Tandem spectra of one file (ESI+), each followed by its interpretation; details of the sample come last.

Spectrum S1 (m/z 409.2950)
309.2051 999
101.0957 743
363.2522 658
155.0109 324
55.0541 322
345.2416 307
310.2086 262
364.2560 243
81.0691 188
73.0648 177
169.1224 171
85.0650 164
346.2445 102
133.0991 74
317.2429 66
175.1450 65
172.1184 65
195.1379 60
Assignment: Best ion formula, uncertain: C24H41O5+. RT 329 s.
Annotated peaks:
  55.0541 = C4H7+
  73.0648 = C4H9O+
  81.0691 = C6H9+
  85.0650 = C5H9O+
  101.0957 = C6H13O+
  169.1224 = C10H17O2+
  195.1379 = C12H19O2+
  309.2051 = C18H29O4+
  345.2416 = C22H33O3+ loss of C2H8O2
  363.2522 = C22H35O4+ loss of C2H6O

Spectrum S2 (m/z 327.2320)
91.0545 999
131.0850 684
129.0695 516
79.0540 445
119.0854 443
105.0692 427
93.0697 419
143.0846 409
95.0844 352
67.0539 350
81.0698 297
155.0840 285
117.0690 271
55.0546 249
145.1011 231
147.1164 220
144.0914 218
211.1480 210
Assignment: C22H31O2+; most likely C22H30O2 as [M+H]+. No structure assigned. RT 331 s.
Annotated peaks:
  55.0546 = C4H7+
  67.0539 = C5H7+
  79.0540 = C6H7+
  81.0698 = C6H9+
  91.0545 = C7H7+
  93.0697 = C7H9+
  105.0692 = C8H9+
  117.0690 = C9H9+
  119.0854 = C9H11+
  129.0695 = C10H9+
  131.0850 = C10H11+
  143.0846 = C11H11+
  145.1011 = C11H13+
  147.1164 = C11H15+
  211.1480 = C16H19+

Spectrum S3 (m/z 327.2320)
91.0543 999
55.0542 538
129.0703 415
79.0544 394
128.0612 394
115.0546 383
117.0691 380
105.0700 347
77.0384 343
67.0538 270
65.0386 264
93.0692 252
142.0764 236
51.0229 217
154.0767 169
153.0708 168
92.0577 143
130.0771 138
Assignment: C22H31O2+; most likely C22H30O2 as [M+H]+. No structure assigned. RT 334 s.
Annotated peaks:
  51.0229 = C4H3+
  55.0542 = C4H7+
  65.0386 = C5H5+
  67.0538 = C5H7+
  77.0384 = C6H5+
  79.0544 = C6H7+
  91.0543 = C7H7+
  93.0692 = C7H9+
  105.0700 = C8H9+
  115.0546 = C9H7+
  117.0691 = C9H9+
  128.0612 = C10H8+•
  129.0703 = C10H9+
  130.0771 = C10H10+•
  153.0708 = C12H9+
  154.0767 = C12H10+•

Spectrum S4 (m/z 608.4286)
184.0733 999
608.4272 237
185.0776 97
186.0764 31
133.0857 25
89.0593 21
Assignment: Likely the lipid PC 23:0 (C31H62NO8P, [M+H]+). RT 339 s.
Annotated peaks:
  184.0733 = C5H15NO4P+
  608.4272 = C31H63NO8P+ precursor

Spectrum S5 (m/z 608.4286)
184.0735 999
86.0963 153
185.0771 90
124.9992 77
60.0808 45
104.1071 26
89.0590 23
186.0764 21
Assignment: Likely the lipid PC 23:0 (C31H62NO8P, [M+H]+). RT 339 s.
Annotated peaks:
  60.0808 = C3H10N+
  86.0963 = C5H12N+
  124.9992 = C2H6O4P+
  184.0735 = C5H15NO4P+

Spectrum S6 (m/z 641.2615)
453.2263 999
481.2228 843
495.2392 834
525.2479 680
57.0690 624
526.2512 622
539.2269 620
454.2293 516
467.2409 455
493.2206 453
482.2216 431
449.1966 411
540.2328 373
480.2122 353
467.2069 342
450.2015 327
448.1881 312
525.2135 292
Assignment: Best ion formula, uncertain: C35H37N4O8+. RT 355 s.
Annotated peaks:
  57.0690 = C4H9+
  450.2015 = C25H28N3O5+
  480.2122 = C26H30N3O6+
  482.2216 = C33H28N3O+
  525.2135 = C30H29N4O5+
  539.2269 = C31H31N4O5+

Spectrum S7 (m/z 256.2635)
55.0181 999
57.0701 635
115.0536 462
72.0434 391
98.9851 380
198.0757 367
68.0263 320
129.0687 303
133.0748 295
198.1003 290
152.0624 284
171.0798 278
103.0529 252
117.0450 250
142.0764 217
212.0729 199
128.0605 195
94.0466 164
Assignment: Best ion formula, uncertain: C16H34NO+. RT 355 s.

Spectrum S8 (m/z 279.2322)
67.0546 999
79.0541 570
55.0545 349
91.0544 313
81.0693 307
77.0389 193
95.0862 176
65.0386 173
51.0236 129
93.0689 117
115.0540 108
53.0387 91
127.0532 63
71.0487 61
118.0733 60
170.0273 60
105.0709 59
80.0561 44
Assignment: C18H31O2+; most likely C18H30O2 as [M+H]+. No structure assigned. Likely class: Fatty Acyls. RT 356 s.
Annotated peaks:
  51.0236 = C4H3+
  53.0387 = C4H5+
  55.0545 = C4H7+
  65.0386 = C5H5+
  67.0546 = C5H7+
  71.0487 = C4H7O+
  77.0389 = C6H5+
  79.0541 = C6H7+
  81.0693 = C6H9+
  91.0544 = C7H7+
  93.0689 = C7H9+
  95.0862 = C7H11+
  115.0540 = C9H7+

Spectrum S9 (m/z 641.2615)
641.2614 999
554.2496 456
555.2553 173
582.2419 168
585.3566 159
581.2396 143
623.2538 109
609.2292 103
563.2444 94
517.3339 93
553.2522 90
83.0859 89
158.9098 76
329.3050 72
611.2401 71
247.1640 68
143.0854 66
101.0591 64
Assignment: Ion formula C35H37N4O8+; adduct and structure open. A better scan would help confirm this. RT 356 s.

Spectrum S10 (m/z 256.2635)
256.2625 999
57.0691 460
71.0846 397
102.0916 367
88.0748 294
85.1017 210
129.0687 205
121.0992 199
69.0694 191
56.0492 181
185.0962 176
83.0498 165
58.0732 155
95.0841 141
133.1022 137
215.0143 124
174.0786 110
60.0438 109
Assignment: C16H34NO+; most likely C16H33NO as [M+H]+. No structure assigned. RT 357 s.
Annotated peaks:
  56.0492 = C3H6N+
  57.0691 = C4H9+
  60.0438 = C2H6NO+
  69.0694 = C5H9+
  71.0846 = C5H11+
  83.0498 = C5H7O+
  85.1017 = C6H13+
  88.0748 = C4H10NO+
  102.0916 = C5H12NO+
  256.2625 = C16H34NO+ precursor

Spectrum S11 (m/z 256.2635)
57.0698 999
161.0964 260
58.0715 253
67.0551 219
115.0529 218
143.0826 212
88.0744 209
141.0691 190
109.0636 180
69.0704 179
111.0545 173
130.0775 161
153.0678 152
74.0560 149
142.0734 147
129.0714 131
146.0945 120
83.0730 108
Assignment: C16H34NO+; most likely C16H33NO as [M+H]+. No structure assigned. RT 358 s.

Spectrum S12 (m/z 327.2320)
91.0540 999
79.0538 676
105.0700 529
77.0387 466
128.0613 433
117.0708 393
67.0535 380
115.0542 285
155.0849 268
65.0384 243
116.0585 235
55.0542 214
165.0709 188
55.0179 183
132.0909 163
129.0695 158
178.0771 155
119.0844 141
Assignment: C22H31O2+; most likely C22H30O2 as [M+H]+. No structure assigned. RT 361 s.
Annotated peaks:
  55.0179 = C3H3O+
  55.0542 = C4H7+
  65.0384 = C5H5+
  67.0535 = C5H7+
  77.0387 = C6H5+
  79.0538 = C6H7+
  91.0540 = C7H7+
  105.0700 = C8H9+
  115.0542 = C9H7+
  128.0613 = C10H8+•
  129.0695 = C10H9+
  155.0849 = C12H11+
  178.0771 = C14H10+•

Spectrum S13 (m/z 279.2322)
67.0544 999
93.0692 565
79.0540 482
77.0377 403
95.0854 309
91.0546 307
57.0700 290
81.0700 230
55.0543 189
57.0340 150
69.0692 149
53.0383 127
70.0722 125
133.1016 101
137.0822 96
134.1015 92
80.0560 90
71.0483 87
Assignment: C18H31O2+; most likely C18H30O2 as [M+H]+. No structure assigned. Likely class: Fatty Acyls. RT 365 s.
Annotated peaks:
  53.0383 = C4H5+
  55.0543 = C4H7+
  57.0340 = C3H5O+
  57.0700 = C4H9+
  67.0544 = C5H7+
  69.0692 = C5H9+
  71.0483 = C4H7O+
  77.0377 = C6H5+
  79.0540 = C6H7+
  81.0700 = C6H9+
  91.0546 = C7H7+
  93.0692 = C7H9+
  95.0854 = C7H11+
  133.1016 = C10H13+

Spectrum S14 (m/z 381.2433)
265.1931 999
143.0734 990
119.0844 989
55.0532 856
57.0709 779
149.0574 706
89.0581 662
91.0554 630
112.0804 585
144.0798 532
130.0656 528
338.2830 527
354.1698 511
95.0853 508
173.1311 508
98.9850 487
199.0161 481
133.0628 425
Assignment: Best ion formula, uncertain: C25H33O3+. A better scan would help confirm this. Some main peaks are unassigned, so the spectrum may be mixed. RT 365 s.

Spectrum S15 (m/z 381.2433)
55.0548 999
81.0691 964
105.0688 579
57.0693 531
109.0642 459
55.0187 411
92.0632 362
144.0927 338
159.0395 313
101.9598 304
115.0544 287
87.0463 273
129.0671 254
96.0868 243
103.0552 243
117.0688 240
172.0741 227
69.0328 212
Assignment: Best ion formula, uncertain: C25H33O3+. RT 366 s.
Annotated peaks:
  55.0187 = C3H3O+
  55.0548 = C4H7+
  57.0693 = C4H9+
  69.0328 = C4H5O+
  81.0691 = C6H9+
  109.0642 = C7H9O+
  115.0544 = C9H7+
  117.0688 = C9H9+
  144.0927 = C11H12+•

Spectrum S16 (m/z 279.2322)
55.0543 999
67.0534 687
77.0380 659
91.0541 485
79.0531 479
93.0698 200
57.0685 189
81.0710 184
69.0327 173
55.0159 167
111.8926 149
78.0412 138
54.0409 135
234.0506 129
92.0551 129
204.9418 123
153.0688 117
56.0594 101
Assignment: Ion formula C18H31O2+; adduct and structure open. Likely class: Fatty Acyls. A better scan would help confirm this. RT 367 s.
Annotated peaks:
  55.0543 = C4H7+
  67.0534 = C5H7+
  69.0327 = C4H5O+
  77.0380 = C6H5+
  91.0541 = C7H7+
  93.0698 = C7H9+

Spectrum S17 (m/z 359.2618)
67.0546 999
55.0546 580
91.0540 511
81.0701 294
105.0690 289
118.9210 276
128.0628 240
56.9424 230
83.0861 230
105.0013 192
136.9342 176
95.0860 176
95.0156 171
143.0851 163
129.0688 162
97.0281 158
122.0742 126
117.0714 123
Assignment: Low-mass fragments fit 143.0851 C11H11+, 105.0690 C8H9+, 95.0860 C7H11+, 91.0540 C7H7+, 83.0861 C6H11+, 81.0701 C6H9+, 67.0546 C5H7+, 55.0546 C4H7+. Candidate ion formulas, none certain: C20H39O3S+ (score 0.37, explains 67%). RT 368 s.

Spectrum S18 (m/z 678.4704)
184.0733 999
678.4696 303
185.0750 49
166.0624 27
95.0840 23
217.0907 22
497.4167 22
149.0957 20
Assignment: Best ion formula, uncertain: C35H69NO9P+. Likely class: Glycerophospholipids. RT 370 s.
Annotated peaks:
  184.0733 = C5H15NO4P+
  678.4696 = C35H69NO9P+ precursor

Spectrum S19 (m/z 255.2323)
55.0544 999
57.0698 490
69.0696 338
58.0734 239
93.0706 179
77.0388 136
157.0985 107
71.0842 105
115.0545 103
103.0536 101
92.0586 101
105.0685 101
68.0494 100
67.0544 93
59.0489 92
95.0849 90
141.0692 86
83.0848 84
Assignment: C16H31O2+; most likely C16H30O2 as [M+H]+. No structure assigned. RT 373 s.
Annotated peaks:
  55.0544 = C4H7+
  57.0698 = C4H9+
  59.0489 = C3H7O+
  67.0544 = C5H7+
  69.0696 = C5H9+
  77.0388 = C6H5+
  83.0848 = C6H11+
  93.0706 = C7H9+
  95.0849 = C7H11+

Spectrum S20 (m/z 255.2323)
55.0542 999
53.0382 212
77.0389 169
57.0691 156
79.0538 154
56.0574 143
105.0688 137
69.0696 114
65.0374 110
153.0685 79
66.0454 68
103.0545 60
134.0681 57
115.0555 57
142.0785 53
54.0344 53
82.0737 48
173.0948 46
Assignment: C16H31O2+; most likely C16H30O2 as [M+H]+. No structure assigned. Likely class: Fatty Acyls. RT 373 s.
Annotated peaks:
  53.0382 = C4H5+
  55.0542 = C4H7+
  57.0691 = C4H9+
  69.0696 = C5H9+
  77.0389 = C6H5+
  79.0538 = C6H7+
  105.0688 = C8H9+

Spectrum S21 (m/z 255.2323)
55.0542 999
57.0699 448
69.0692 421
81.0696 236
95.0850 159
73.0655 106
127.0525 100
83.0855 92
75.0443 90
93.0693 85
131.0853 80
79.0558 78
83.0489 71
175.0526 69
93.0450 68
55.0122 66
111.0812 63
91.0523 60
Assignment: C16H31O2+; most likely C16H30O2 as [M+H]+. No structure assigned. Likely class: Fatty Acyls. RT 375 s.
Annotated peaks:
  55.0542 = C4H7+
  57.0699 = C4H9+
  69.0692 = C5H9+
  73.0655 = C4H9O+
  75.0443 = C3H7O2+
  81.0696 = C6H9+
  83.0489 = C5H7O+
  83.0855 = C6H11+
  93.0693 = C7H9+
  95.0850 = C7H11+
  111.0812 = C7H11O+

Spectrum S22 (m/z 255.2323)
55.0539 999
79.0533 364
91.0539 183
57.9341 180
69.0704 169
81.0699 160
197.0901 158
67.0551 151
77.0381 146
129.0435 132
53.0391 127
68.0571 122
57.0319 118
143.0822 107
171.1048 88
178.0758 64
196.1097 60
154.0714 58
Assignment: C16H31O2+; most likely C16H30O2 as [M+H]+. No structure assigned. Likely class: Fatty Acyls. RT 376 s.
Annotated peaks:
  53.0391 = C4H5+
  55.0539 = C4H7+
  67.0551 = C5H7+
  69.0704 = C5H9+
  77.0381 = C6H5+
  79.0533 = C6H7+
  81.0699 = C6H9+
  91.0539 = C7H7+

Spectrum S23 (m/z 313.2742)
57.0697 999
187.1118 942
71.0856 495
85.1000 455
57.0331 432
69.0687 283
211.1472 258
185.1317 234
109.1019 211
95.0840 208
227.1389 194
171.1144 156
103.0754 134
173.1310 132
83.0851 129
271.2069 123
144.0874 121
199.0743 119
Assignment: Ion formula C19H37O3+; adduct and structure open. RT 380 s.

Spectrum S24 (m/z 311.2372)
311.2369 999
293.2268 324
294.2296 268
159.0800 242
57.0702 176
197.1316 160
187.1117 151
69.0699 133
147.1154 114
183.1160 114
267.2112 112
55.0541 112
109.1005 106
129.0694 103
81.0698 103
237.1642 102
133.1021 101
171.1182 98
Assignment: Best ion formula, uncertain: C22H31O+. Likely class: Steroids and steroid derivatives. RT 383 s.
Annotated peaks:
  55.0541 = C4H7+
  57.0702 = C4H9+
  69.0699 = C5H9+
  81.0698 = C6H9+
  109.1005 = C8H13+
  129.0694 = C10H9+
  159.0800 = C11H11O+
  183.1160 = C14H15+
  187.1117 = C13H15O+
  197.1316 = C15H17+
  237.1642 = C18H21+ loss of C4H10O
  267.2112 = C20H27+ loss of C2H4O
  293.2268 = C22H29+ loss of H2O
  311.2369 = C22H31O+ precursor
Possible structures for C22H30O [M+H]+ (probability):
  Desogestrel, C#CC1(O)CCC2C3CCC4=CCCCC4C3C(=C)CC21CC: 0.50
  none of these: 0.50

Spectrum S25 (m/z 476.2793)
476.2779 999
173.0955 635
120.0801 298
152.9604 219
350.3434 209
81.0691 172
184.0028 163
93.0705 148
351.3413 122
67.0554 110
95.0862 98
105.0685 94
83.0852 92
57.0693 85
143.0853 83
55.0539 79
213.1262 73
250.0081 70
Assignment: Low-mass fragments fit 143.0853 C11H11+, 120.0801 C8H10N+, 95.0862 C7H11+, 93.0705 C7H9+, 83.0852 C6H11+, 81.0691 C6H9+, 57.0693 C4H9+, 55.0539 C4H7+. RT 387 s.

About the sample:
Sample origin: Tunicata
MS platform: 6545 Q-TOF LC/MS
Preparation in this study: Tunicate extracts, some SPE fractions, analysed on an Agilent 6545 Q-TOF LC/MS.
Method: Agilent 6545 Q-TOF LC/MS
Material: tunicate
Dataset: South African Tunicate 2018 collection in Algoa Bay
